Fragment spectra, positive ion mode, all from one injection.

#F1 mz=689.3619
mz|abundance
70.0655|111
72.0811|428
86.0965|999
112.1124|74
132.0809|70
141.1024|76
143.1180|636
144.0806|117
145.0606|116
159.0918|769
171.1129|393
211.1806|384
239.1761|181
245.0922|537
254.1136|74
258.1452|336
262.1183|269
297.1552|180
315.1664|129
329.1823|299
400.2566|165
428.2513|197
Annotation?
Best ion formula, uncertain: C32H49N8O9+. (p = 0.59). RT = 3.1 min.
Assigned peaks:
- m/z 70.0655 C4H8N+
- m/z 72.0811 C4H10N+
- m/z 86.0965 C5H12N+
- m/z 112.1124 C7H14N+
- m/z 132.0809 C9H10N+
- m/z 141.1024 C7H13N2O+
- m/z 143.1180 C7H15N2O+
- m/z 144.0806 C10H10N+
- m/z 145.0606 C5H9N2O3+
- m/z 159.0918 C10H11N2+
- m/z 171.1129 C8H15N2O2+
- m/z 211.1806 C12H23N2O+
- m/z 239.1761 C13H23N2O2+
- m/z 245.0922 C13H13N2O3+
- m/z 254.1136 C11H16N3O4+
- m/z 262.1183 C13H16N3O3+
- m/z 400.2566 C18H34N5O5+
- m/z 428.2513 C19H34N5O6+

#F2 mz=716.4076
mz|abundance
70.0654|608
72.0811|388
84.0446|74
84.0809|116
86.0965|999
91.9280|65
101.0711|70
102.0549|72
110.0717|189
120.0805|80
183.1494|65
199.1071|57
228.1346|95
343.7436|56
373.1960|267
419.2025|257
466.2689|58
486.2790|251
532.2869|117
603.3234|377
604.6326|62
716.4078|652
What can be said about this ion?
C32H55N9NaO8+; most likely C32H55N9O8 as [M+Na]+. No structure assigned. This ion alone may not settle the call. (p = 0.85). RT = 3.1 min.
Assigned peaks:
- m/z 70.0654 C4H8N+
- m/z 72.0811 C4H10N+
- m/z 84.0446 C4H6NO+
- m/z 84.0809 C5H10N+
- m/z 86.0965 C5H12N+
- m/z 101.0711 C4H9N2O+
- m/z 102.0549 C4H8NO2+
- m/z 110.0717 C5H8N3+
- m/z 120.0805 C8H10N+
- m/z 183.1494 C10H19N2O+
- m/z 199.1071 C9H15N2O3+
- m/z 228.1346 C10H18N3O3+
- m/z 716.4078 C32H55N9NaO8+ precursor

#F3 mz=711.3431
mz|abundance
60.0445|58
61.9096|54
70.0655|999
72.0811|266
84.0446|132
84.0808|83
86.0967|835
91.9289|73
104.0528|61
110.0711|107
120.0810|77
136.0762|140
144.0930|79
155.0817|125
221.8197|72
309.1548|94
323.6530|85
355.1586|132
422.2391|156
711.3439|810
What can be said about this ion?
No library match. No formula scored well. Fragments with one fitting formula: 155.0817 C7H11N2O2+, 136.0762 C8H10NO+, 120.0810 C8H10N+, 110.0711 C5H8N3+, 86.0967 C5H12N+, 84.0808 C5H10N+, 84.0446 C4H6NO+, 72.0811 C4H10N+, 70.0655 C4H8N+, 60.0445 C2H6NO+. Possible markers: 86.0967 (leucine or isoleucine immonium), 70.0655 (proline immonium). RT = 3.1 min

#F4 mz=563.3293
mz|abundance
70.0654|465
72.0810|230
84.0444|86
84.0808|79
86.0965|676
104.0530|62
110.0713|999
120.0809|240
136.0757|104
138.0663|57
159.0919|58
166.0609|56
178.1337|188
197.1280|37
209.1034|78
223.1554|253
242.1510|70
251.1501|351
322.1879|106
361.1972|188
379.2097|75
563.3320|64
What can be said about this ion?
Best ion formula, uncertain: C26H43N8O6+. This ion alone may not settle the call. (p = 0.51). RT = 3.1 min.
Assigned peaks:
- m/z 70.0654 C4H8N+
- m/z 72.0810 C4H10N+
- m/z 84.0444 C4H6NO+
- m/z 84.0808 C5H10N+
- m/z 86.0965 C5H12N+
- m/z 110.0713 C5H8N3+
- m/z 120.0809 C8H10N+
- m/z 136.0757 C8H10NO+
- m/z 138.0663 C6H8N3O+
- m/z 159.0919 C10H11N2+
- m/z 166.0609 C7H8N3O2+
- m/z 178.1337 C10H16N3+
- m/z 209.1034 C9H13N4O2+
- m/z 223.1554 C11H19N4O+
- m/z 242.1510 C11H20N3O3+
- m/z 322.1879 C15H24N5O3+
- m/z 361.1972 C17H25N6O3+
- m/z 379.2097 C17H27N6O4+
- m/z 563.3320 C26H43N8O6+ precursor

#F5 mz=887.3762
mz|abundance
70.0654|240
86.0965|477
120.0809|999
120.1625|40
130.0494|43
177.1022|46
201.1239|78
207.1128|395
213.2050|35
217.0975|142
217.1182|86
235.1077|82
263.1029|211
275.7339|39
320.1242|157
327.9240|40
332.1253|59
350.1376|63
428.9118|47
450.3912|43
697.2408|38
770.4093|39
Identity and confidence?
C40H55N8O15+; most likely C40H54N8O15 as [M+H]+. No structure assigned. (p = 0.87). RT = 3.1 min.
Assigned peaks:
- m/z 70.0654 C4H8N+
- m/z 86.0965 C5H12N+
- m/z 120.0809 C8H10N+
- m/z 130.0494 C5H8NO3+
- m/z 177.1022 C10H13N2O+
- m/z 201.1239 C9H17N2O3+
- m/z 207.1128 C11H15N2O2+
- m/z 217.0975 C12H13N2O2+
- m/z 217.1182 C9H17N2O4+
- m/z 235.1077 C12H15N2O3+
- m/z 263.1029 C13H15N2O4+

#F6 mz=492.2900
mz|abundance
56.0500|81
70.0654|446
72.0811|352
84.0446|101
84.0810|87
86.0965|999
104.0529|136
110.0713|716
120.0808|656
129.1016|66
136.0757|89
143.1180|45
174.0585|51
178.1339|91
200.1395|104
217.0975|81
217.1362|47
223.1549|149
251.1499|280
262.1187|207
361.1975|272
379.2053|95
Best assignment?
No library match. No formula scored well. Fragments with one fitting formula: 136.0757 C8H10NO+, 120.0808 C8H10N+, 110.0713 C5H8N3+, 86.0965 C5H12N+, 84.0810 C5H10N+, 84.0446 C4H6NO+, 72.0811 C4H10N+, 70.0654 C4H8N+, 56.0500 C3H6N+. Possible markers: 120.0808 (phenylalanine immonium), 110.0713 (histidine immonium), 86.0965 (leucine or isoleucine immonium). RT = 3.1 min

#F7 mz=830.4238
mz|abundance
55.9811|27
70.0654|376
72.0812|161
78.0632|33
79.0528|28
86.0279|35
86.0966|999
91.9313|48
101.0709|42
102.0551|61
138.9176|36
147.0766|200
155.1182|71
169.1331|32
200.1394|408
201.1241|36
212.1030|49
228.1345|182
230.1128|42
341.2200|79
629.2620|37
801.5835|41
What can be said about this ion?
Best ion formula, uncertain: C35H60N9O14+. (p = 0.77). RT = 3.1 min.
Assigned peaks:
- m/z 70.0654 C4H8N+
- m/z 72.0812 C4H10N+
- m/z 86.0966 C5H12N+
- m/z 101.0709 C4H9N2O+
- m/z 102.0551 C4H8NO2+
- m/z 147.0766 C5H11N2O3+
- m/z 155.1182 C8H15N2O+
- m/z 200.1394 C9H18N3O2+
- m/z 212.1030 C9H14N3O3+
- m/z 228.1345 C10H18N3O3+
- m/z 230.1128 C9H16N3O4+

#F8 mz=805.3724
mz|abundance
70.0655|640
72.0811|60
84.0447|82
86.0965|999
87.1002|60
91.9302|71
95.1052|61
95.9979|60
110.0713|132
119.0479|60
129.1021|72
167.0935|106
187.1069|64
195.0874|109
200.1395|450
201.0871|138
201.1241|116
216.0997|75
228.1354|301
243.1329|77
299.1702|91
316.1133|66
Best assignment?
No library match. No formula scored well. Fragments with one fitting formula: 129.1021 C6H13N2O+, 110.0713 C5H8N3+, 86.0965 C5H12N+, 84.0447 C4H6NO+, 72.0811 C4H10N+, 70.0655 C4H8N+. Possible markers: 86.0965 (leucine or isoleucine immonium), 70.0655 (proline immonium). RT = 3.1 min

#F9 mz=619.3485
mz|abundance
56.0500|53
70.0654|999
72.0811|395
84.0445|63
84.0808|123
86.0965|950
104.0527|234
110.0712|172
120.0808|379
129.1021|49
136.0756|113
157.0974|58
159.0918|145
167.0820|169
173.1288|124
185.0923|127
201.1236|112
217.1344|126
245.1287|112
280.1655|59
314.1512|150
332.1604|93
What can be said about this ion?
C30H47N6O8+; most likely C30H46N6O8 as [M+H]+. No structure assigned. (p = 0.74). RT = 3.1 min.
Candidates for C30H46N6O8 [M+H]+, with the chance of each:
- CC(C)CC(NC(=O)C(CO)NC(=O)C1CCCN1C(=O)C(N)Cc1ccccc1)C(=O)NC(C(=O)NCC(=O)O)C(C)C (in silico), p=10%
- CCC(C)C(NC(=O)C(CO)NC(=O)C1CCCN1C(=O)C(N)Cc1ccccc1)C(=O)NC(C(=O)NCC(=O)O)C(C)C (in silico), p=3%
- not listed, p=87%
Assigned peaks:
- m/z 56.0500 C3H6N+
- m/z 70.0654 C4H8N+
- m/z 72.0811 C4H10N+
- m/z 84.0445 C4H6NO+
- m/z 84.0808 C5H10N+
- m/z 86.0965 C5H12N+
- m/z 110.0712 C5H8N3+
- m/z 120.0808 C8H10N+
- m/z 129.1021 C6H13N2O+
- m/z 136.0756 C8H10NO+
- m/z 157.0974 C7H13N2O2+
- m/z 159.0918 C10H11N2+
- m/z 167.0820 C8H11N2O2+
- m/z 173.1288 C8H17N2O2+
- m/z 185.0923 C8H13N2O3+
- m/z 201.1236 C9H17N2O3+
- m/z 217.1344 C13H17N2O+
- m/z 245.1287 C14H17N2O2+
- m/z 280.1655 C14H22N3O3+
- m/z 332.1604 C17H22N3O4+

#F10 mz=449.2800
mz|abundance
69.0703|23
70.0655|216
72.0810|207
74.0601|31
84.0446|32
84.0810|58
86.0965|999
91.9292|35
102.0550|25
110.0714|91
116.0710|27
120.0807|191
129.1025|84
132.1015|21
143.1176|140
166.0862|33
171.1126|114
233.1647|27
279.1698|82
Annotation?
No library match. Ranked ion formulas (unconfirmed): C28H37N2O3+ (score 0.72, explains 92%). The first would be C28H36N2O3 as [M+H]+. Assuming C28H37N2O3+: fragment formulas: 279.1698 C15H23N2O3+, 171.1126 C8H15N2O2+, 143.1176 C7H15N2O+, 129.1025 C6H13N2O+, 120.0807 C8H10N+, 86.0965 C5H12N+, 84.0810 C5H10N+, 72.0810 C4H10N+, 70.0655 C4H8N+. RT = 3.2 min

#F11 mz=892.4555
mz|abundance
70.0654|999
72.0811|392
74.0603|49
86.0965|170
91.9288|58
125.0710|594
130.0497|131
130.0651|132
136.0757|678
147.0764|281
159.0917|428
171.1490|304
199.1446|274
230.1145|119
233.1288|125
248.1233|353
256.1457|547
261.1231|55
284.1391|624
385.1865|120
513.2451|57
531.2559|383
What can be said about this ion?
Likely CC(C)C(N)C(=O)NC(C(=O)NC(Cc1ccc(O)cc1)C(=O)N1CCCC1C(=O)NC(Cc1c[nH]c2ccccc12)C(=O)NC(C(=O)NC(CCC(N)=O)C(=O)O)C(C)O)C(C)C or a close isomer (C44H61N9O11, [M+H]+). (p = 0.77). RT = 3.2 min.
Candidates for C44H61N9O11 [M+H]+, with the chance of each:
- CC(C)C(N)C(=O)NC(C(=O)NC(Cc1ccc(O)cc1)C(=O)N1CCCC1C(=O)NC(Cc1c[nH]c2ccccc12)C(=O)NC(C(=O)NC(CCC(N)=O)C(=O)O)C(C)O)C(C)C, p=77%
- not listed, p=23%
Assigned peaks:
- m/z 70.0654 C4H8N+
- m/z 72.0811 C4H10N+
- m/z 74.0603 C3H8NO+
- m/z 86.0965 C5H12N+
- m/z 125.0710 C6H9N2O+
- m/z 130.0497 C5H8NO3+
- m/z 130.0651 C9H8N+
- m/z 136.0757 C8H10NO+
- m/z 147.0764 C5H11N2O3+
- m/z 159.0917 C10H11N2+
- m/z 171.1490 C9H19N2O+
- m/z 199.1446 C10H19N2O2+
- m/z 233.1288 C13H17N2O2+
- m/z 261.1231 C14H17N2O3+
- m/z 284.1391 C16H18N3O2+

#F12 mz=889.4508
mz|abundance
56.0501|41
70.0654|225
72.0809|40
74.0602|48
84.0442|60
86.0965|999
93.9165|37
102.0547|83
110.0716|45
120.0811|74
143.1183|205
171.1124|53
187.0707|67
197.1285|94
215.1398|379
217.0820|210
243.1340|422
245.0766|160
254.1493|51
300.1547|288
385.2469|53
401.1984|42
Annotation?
Best ion formula, uncertain: C38H65N8O16+. (p = 0.71). RT = 3.2 min.
Assigned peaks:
- m/z 56.0501 C3H6N+
- m/z 70.0654 C4H8N+
- m/z 74.0602 C3H8NO+
- m/z 84.0442 C4H6NO+
- m/z 86.0965 C5H12N+
- m/z 102.0547 C4H8NO2+
- m/z 110.0716 C5H8N3+
- m/z 120.0811 C8H10N+
- m/z 143.1183 C7H15N2O+
- m/z 171.1124 C8H15N2O2+
- m/z 187.0707 C7H11N2O4+
- m/z 197.1285 C10H17N2O2+
- m/z 215.1398 C10H19N2O3+
- m/z 217.0820 C8H13N2O5+
- m/z 243.1340 C11H19N2O4+
- m/z 245.0766 C9H13N2O6+
- m/z 254.1493 C12H20N3O3+
- m/z 300.1547 C13H22N3O5+
- m/z 385.2469 C19H29N8O+

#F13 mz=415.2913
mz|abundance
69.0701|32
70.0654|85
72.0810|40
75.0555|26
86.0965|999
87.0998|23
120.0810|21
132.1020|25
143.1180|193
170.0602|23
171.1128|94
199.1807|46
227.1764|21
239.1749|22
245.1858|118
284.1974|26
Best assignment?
Tentatively CC(C)CC(NC(=O)C(CC(C)C)NC(=O)C(NC(=O)C(C)N)C(C)C)C(=O)O or a related isomer (C20H38N4O5, [M+H]+). (p = 0.51). RT = 3.2 min.
Assigned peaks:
- m/z 70.0654 C4H8N+
- m/z 86.0965 C5H12N+
- m/z 143.1180 C7H15N2O+
- m/z 171.1128 C8H15N2O2+
- m/z 199.1807 C11H23N2O+
- m/z 245.1858 C12H25N2O3+

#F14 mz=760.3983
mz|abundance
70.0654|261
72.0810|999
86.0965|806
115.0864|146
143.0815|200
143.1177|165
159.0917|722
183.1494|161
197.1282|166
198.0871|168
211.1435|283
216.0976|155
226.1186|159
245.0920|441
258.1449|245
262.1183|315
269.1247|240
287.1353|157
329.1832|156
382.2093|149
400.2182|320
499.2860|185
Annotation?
C35H54N9O10+; most likely C35H53N9O10 as [M+H]+. No structure assigned. (p = 0.77). RT = 3.2 min.
Assigned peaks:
- m/z 70.0654 C4H8N+
- m/z 72.0810 C4H10N+
- m/z 86.0965 C5H12N+
- m/z 115.0864 C5H11N2O+
- m/z 143.0815 C6H11N2O2+
- m/z 143.1177 C7H15N2O+
- m/z 159.0917 C10H11N2+
- m/z 183.1494 C10H19N2O+
- m/z 197.1282 C10H17N2O2+
- m/z 198.0871 C8H12N3O3+
- m/z 211.1435 C11H19N2O2+
- m/z 216.0976 C8H14N3O4+
- m/z 226.1186 C10H16N3O3+
- m/z 245.0920 C13H13N2O3+
- m/z 258.1449 C11H20N3O4+
- m/z 262.1183 C13H16N3O3+

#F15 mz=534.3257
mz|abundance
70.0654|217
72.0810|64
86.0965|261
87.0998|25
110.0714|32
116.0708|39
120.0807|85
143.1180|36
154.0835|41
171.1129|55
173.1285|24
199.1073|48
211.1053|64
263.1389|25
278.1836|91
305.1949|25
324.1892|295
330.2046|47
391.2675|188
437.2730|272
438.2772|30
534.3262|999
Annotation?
C25H45N5NaO6+; most likely C25H45N5O6 as [M+Na]+. No structure assigned. This ion alone may not settle the call. (p = 0.75). RT = 3.2 min.
Assigned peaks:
- m/z 70.0654 C4H8N+
- m/z 72.0810 C4H10N+
- m/z 86.0965 C5H12N+
- m/z 110.0714 C5H8N3+
- m/z 116.0708 C5H10NO2+
- m/z 120.0807 C8H10N+
- m/z 143.1180 C7H15N2O+
- m/z 154.0835 C6H13NNaO2+
- m/z 171.1129 C8H15N2O2+
- m/z 173.1285 C8H17N2O2+
- m/z 199.1073 C9H15N2O3+
- m/z 211.1053 C8H16N2NaO3+
- m/z 263.1389 C14H19N2O3+
- m/z 330.2046 C18H29NNaO3+
- m/z 391.2675 C19H36N4NaO3+
- m/z 437.2730 C20H38N4NaO5+ loss of C5H7NO
- m/z 534.3262 C25H45N5NaO6+ precursor

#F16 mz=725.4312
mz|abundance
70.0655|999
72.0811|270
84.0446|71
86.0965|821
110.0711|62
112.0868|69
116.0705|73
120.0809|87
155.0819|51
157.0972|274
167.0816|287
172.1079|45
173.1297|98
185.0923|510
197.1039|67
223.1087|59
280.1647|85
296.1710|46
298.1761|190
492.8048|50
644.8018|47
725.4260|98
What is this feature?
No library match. No formula scored well. Fragments with one fitting formula: 167.0816 C8H11N2O2+, 157.0972 C7H13N2O2+, 155.0819 C7H11N2O2+, 120.0809 C8H10N+, 116.0705 C5H10NO2+, 112.0868 C5H10N3+, 110.0711 C5H8N3+, 86.0965 C5H12N+, 84.0446 C4H6NO+, 72.0811 C4H10N+, 70.0655 C4H8N+. Possible markers: 86.0965 (leucine or isoleucine immonium), 70.0655 (proline immonium). RT = 3.2 min

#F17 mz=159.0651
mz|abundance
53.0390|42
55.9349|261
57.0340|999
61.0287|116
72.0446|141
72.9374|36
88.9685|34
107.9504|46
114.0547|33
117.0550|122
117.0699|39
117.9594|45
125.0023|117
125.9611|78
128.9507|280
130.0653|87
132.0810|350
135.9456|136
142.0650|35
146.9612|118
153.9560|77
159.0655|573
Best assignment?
Best ion formula, uncertain: C7H11O4+. RT = 3.2 min

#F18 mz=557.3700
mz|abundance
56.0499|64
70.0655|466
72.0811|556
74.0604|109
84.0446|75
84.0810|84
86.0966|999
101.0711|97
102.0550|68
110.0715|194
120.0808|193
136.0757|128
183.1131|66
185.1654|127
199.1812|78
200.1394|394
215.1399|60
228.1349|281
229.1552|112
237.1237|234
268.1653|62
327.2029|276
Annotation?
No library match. Ranked ion formulas (unconfirmed): C31H49N4O5+ (score 0.15, explains 100%). Fragments with one fitting formula: 136.0757 C8H10NO+, 120.0808 C8H10N+, 110.0715 C5H8N3+, 102.0550 C4H8NO2+, 101.0711 C4H9N2O+, 86.0966 C5H12N+, 84.0810 C5H10N+, 84.0446 C4H6NO+, 74.0604 C3H8NO+, 72.0811 C4H10N+, 70.0655 C4H8N+, 56.0499 C3H6N+. Possible markers: 120.0808 (phenylalanine immonium), 110.0715 (histidine immonium), 86.0966 (leucine or isoleucine immonium). RT = 3.2 min

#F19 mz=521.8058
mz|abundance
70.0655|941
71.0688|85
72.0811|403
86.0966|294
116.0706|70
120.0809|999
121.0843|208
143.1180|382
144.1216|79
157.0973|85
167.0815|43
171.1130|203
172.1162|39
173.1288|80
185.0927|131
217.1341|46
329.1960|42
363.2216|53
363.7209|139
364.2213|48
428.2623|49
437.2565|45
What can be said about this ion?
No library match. No formula scored well. Fragments with one fitting formula: 173.1288 C8H17N2O2+, 171.1130 C8H15N2O2+, 157.0973 C7H13N2O2+, 143.1180 C7H15N2O+, 120.0809 C8H10N+, 116.0706 C5H10NO2+, 86.0966 C5H12N+, 72.0811 C4H10N+, 70.0655 C4H8N+. Possible markers: 120.0809 (phenylalanine immonium), 86.0966 (leucine or isoleucine immonium), 70.0655 (proline immonium). RT = 3.2 min

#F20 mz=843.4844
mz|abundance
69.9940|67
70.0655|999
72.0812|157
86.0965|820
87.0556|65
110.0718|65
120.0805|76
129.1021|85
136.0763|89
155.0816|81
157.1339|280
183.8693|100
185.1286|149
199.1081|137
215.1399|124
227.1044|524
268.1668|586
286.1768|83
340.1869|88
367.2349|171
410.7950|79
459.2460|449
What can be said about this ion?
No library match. No formula scored well. Fragments with one fitting formula: 157.1339 C8H17N2O+, 155.0816 C7H11N2O2+, 136.0763 C8H10NO+, 129.1021 C6H13N2O+, 120.0805 C8H10N+, 87.0556 C3H7N2O+, 86.0965 C5H12N+, 72.0812 C4H10N+, 70.0655 C4H8N+. Possible markers: 86.0965 (leucine or isoleucine immonium), 70.0655 (proline immonium). RT = 3.2 min

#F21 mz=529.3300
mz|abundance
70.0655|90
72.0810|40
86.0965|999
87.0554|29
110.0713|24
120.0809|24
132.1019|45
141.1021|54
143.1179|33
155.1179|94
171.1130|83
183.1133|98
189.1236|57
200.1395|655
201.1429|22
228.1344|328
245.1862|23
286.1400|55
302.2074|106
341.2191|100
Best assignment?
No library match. No formula scored well. Fragments with one fitting formula: 171.1130 C8H15N2O2+, 155.1179 C8H15N2O+, 141.1021 C7H13N2O+, 86.0965 C5H12N+, 70.0655 C4H8N+. Possible markers: 86.0965 (leucine or isoleucine immonium). RT = 3.2 min

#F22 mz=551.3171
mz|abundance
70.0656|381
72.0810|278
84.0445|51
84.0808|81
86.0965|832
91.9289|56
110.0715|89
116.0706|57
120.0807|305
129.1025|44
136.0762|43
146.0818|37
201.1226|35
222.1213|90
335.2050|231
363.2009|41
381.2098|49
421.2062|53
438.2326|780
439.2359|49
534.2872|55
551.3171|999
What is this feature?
Best ion formula, uncertain: C26H43N6O7+. This ion alone may not settle the call. (p = 0.51). RT = 3.2 min.
Assigned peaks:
- m/z 70.0656 C4H8N+
- m/z 72.0810 C4H10N+
- m/z 84.0445 C4H6NO+
- m/z 84.0808 C5H10N+
- m/z 86.0965 C5H12N+
- m/z 110.0715 C5H8N3+
- m/z 116.0706 C5H10NO2+
- m/z 120.0807 C8H10N+
- m/z 129.1025 C6H13N2O+
- m/z 136.0762 C8H10NO+
- m/z 146.0818 C6H12NO3+
- m/z 201.1226 C9H17N2O3+
- m/z 381.2098 C13H29N6O7+
- m/z 551.3171 C26H43N6O7+ precursor

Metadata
Organism: Mus musculus
Instrument: Q Exactive
Preparation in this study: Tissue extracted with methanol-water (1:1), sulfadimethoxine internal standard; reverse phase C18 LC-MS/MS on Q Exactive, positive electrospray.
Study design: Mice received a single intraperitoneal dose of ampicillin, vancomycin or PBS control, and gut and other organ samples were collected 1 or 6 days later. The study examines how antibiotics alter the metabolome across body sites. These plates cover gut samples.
Extract: methanol-water (1:1)
Method: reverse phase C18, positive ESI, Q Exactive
Dataset: ABX 3D Mouse Plates 1-16
